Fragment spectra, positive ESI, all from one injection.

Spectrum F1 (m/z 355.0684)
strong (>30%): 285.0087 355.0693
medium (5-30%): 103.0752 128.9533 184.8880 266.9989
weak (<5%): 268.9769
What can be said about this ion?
Likely siloxane background ion. Observed at 146 s.

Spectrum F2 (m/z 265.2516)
strong (>30%): 265.2516 [precursor]
medium (5-30%): 95.0853 [C7H11+] 97.1009 [C7H13+] 109.1007 [C8H13+] 111.0800 [C7H11O+] 111.1163 [C8H15+] 121.1009 [C9H13+] 123.1167 [C9H15+] 135.1163 [C10H15+] 149.1321 [C11H17+] 164.9200 166.9154 207.1235 222.9754 247.2411 [C18H31+ loss of H2O]
weak (<5%): 107.0853 [C8H11+] 125.0949 [C8H13O+] 139.1106 [C9H15O+] 142.9384 163.1475 [C12H19+] 177.1628 [C13H21+ loss of C5H12O] 223.9780
Best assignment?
The ion is C18H33O+. Likely class: Fatty Acyls. Observed at 154 s.

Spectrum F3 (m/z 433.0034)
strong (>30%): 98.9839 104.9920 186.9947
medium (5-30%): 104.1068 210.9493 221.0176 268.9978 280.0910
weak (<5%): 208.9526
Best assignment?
Reads as salt cluster ion (C10H15O10Na6+). Observed at 205 s.

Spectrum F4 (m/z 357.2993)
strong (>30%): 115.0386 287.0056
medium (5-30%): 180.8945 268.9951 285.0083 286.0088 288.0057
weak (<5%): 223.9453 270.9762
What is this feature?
C21H41O4+; most likely C21H40O4 as [M+H]+. No structure assigned. Much of the strong signal is not assigned to this ion. Observed at 215 s.

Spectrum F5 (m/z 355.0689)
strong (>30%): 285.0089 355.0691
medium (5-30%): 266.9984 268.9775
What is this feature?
Likely siloxane background ion. Observed at 220 s.

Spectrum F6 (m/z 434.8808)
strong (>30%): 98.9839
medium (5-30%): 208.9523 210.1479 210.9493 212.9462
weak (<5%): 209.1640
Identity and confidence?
Likely inorganic or metal-containing ion. Observed at 225 s.

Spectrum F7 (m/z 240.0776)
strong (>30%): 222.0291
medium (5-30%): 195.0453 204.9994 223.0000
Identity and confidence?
The ion is C12H15ClNO2+. A better scan would help confirm this. Much of the strong signal is not assigned to this ion. Observed at 229 s.

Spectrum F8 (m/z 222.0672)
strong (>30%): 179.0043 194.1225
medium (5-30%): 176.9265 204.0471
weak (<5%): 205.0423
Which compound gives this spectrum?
The ion is C12H13ClNO+. A better scan would help confirm this. Much of the strong signal is not assigned to this ion. Observed at 236 s.

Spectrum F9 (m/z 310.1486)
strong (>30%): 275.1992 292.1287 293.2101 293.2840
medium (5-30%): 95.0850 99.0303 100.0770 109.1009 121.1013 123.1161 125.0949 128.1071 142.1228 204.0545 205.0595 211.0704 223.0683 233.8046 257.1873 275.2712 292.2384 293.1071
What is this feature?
By mass alone: 142.1228 C8H16NO+, 128.1071 C7H14NO+, 121.1013 C9H13+, 109.1009 C8H13+, 95.0850 C7H11+. No confident formula. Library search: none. Observed at 244 s.

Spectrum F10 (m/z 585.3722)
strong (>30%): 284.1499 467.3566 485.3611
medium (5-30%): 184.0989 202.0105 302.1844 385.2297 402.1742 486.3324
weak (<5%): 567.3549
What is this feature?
Best ion formula, uncertain: C30H53N2O9+. A better scan would help confirm this. Observed at 255 s.

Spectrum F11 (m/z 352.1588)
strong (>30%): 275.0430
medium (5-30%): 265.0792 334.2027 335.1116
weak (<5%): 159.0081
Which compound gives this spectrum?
The ion is C14H26NO9+. A better scan would help confirm this. Much of the strong signal is not assigned to this ion. Observed at 270 s.

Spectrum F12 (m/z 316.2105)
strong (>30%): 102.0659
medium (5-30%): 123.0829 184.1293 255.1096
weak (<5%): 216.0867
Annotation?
Best ion formula, uncertain: C16H30NO5+. A better scan would help confirm this. Much of the strong signal is not assigned to this ion. Observed at 277 s.

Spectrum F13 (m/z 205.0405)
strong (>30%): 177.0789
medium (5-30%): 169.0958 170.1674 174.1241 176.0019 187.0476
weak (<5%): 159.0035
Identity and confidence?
The ion is C12H10ClO+. A better scan would help confirm this. Much of the strong signal is not assigned to this ion. Observed at 283 s.

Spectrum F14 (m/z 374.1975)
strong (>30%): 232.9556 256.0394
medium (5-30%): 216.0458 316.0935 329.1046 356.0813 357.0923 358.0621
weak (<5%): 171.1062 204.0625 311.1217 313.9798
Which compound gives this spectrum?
Best ion formula, uncertain: C21H29ClN3O+. A better scan would help confirm this. Much of the strong signal is not assigned to this ion. Observed at 288 s.

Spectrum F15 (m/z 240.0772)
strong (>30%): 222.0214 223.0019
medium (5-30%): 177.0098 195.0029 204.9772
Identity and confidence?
The ion is C12H15ClNO2+. A better scan would help confirm this. Much of the strong signal is not assigned to this ion. Observed at 290 s.

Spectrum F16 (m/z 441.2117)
strong (>30%): 164.0257 247.0987 [C17H13NO+•] 358.1401 [C18H20N3O5+ loss of C5H9N] 441.2142 [precursor]
medium (5-30%): 102.0908 [C5H12NO+] 111.0430 [C6H7O2+] 128.9532 131.0699 [C6H11O3+] 133.0854 140.0254 144.9267 206.0725 [C15H10O+•] 208.0521 [C14H8O2+•] 230.0735 263.0906 [C14H15O5+] 302.1958 424.1877 [C23H26N3O5+ loss of NH3]
weak (<5%): 101.0597 [C5H9O2+] 182.0368
Identity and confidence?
Best ion formula, uncertain: C23H29N4O5+. A better scan would help confirm this. Observed at 294 s.

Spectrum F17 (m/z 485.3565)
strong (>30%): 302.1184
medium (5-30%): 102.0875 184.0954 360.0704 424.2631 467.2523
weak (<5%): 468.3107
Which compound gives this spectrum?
The ion is C26H49N2O6+. A better scan would help confirm this. Much of the strong signal is not assigned to this ion. Observed at 310 s.

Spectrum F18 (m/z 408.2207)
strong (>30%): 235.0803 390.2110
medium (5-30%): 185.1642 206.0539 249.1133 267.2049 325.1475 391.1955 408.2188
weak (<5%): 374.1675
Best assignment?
Mass differences fit NH3 to 391.1955, H2O to 390.2110. No confident formula. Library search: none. Observed at 310 s.

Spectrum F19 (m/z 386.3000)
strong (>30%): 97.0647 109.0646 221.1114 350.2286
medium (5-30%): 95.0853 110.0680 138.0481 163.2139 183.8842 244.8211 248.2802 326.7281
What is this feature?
By mass alone: 109.0646 C7H9O+, 97.0647 C6H9O+, 95.0853 C7H11+. No confident formula. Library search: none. Observed at 311 s.

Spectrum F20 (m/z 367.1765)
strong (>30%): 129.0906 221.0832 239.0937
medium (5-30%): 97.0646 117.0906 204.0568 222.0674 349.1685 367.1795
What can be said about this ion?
By mass alone: 97.0646 C6H9O+. Candidate ion formulas, none certain: C18H28N2O4P+ 0.22; C19H28ClN2O3+ 0.09. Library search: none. Observed at 317 s.

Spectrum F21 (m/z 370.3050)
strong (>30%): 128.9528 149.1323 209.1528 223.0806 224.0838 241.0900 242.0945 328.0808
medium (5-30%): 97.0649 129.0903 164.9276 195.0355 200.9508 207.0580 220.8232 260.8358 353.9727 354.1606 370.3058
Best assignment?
By mass alone: 149.1323 C11H17+, 97.0649 C6H9O+. No confident formula. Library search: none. Observed at 318 s.

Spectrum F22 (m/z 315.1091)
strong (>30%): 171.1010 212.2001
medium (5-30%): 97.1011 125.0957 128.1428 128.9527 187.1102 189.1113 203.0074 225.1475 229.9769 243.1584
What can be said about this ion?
By mass alone: 128.1428 C8H18N+, 97.1011 C7H13+. No confident formula. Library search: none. Observed at 334 s.

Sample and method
Organism: Mus musculus
MS platform: LTQ Orbitrap Velos
Material: brain cortex
Extract: MPLEx chloroform/methanol, lipid phase
Time: 1 days
Treatment: West Nile virus E218A mutant
Method: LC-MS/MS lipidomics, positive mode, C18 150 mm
Strain: C57BL/6J
Dataset: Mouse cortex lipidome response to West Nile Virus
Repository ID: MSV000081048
